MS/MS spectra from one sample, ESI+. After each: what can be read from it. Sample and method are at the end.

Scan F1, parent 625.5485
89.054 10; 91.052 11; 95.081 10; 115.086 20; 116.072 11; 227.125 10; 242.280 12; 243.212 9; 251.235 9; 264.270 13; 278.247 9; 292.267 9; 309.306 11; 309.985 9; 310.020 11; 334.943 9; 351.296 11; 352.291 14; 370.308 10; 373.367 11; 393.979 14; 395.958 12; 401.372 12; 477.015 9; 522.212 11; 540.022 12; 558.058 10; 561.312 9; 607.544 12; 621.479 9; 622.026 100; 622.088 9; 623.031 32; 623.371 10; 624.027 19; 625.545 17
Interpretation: Low-mass fragments fit 116.072 C5H10NO2+, 115.086 C5H11N2O+. Formula: undetermined. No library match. Elutes at 728 s.

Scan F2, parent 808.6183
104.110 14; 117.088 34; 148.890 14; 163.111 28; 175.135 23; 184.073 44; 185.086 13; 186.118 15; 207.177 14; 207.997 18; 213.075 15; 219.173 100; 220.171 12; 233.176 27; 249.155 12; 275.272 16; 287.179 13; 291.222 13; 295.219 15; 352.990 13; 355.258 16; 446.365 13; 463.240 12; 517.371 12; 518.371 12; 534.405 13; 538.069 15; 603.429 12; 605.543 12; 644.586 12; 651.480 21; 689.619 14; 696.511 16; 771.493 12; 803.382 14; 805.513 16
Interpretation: Ion formula probably C45H88NNaO7P+. Another ion of the same compound would help confirm this. Elutes at 614 s.
Peaks:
- 689.619 C41H86O5P+
- 534.405 C30H58NNaO3P+
- 446.365 C28H48NO3+
- 233.176 C12H25O4+
- 220.171 C14H22NO+
- 207.997 C3H8NNaO6P+

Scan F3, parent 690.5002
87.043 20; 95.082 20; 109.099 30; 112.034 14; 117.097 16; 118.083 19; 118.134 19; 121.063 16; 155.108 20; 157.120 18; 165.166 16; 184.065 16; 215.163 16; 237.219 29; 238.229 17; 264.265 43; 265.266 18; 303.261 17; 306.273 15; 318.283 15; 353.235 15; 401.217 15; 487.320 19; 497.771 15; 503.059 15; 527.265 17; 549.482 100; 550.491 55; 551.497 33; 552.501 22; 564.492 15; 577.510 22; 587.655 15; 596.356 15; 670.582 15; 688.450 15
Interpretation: Neutral losses: C2H8NO4P to 549.482. Low-mass fragments fit 155.108 C9H15O2+, 118.134 C5H16N3+, 87.043 C4H7O2+. Formula: undetermined. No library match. Elutes at 627 s.

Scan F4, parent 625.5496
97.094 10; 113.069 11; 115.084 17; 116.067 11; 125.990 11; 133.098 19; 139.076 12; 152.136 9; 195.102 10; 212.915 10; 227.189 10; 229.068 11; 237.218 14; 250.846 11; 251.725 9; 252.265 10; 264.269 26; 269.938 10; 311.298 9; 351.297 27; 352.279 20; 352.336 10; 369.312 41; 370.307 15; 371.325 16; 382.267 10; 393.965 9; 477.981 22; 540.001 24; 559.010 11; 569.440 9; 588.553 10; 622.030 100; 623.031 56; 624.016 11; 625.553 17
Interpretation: Ion formula probably C37H73N2O5+. A better scan would help confirm this. Much of the strong signal is not assigned to this ion. Elutes at 651 s.

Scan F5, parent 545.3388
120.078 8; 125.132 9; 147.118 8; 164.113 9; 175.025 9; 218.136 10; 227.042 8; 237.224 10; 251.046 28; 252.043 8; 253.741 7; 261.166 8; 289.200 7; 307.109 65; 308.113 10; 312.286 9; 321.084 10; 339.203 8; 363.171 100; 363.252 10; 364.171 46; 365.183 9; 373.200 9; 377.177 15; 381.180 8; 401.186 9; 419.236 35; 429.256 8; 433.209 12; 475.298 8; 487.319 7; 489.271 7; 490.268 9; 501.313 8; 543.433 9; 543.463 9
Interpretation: Low-mass fragments fit 147.118 C11H15+, 125.132 C9H17+. Formula: undetermined. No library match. Elutes at 597 s.

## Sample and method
Organism listed for the study: Homo sapiens
Instrument: maXis
Preparation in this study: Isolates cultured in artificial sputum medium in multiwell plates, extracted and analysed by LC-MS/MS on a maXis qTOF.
Medium: artificial sputum medium
Material: culture
Dataset: CF Strains ASM Media
MassIVE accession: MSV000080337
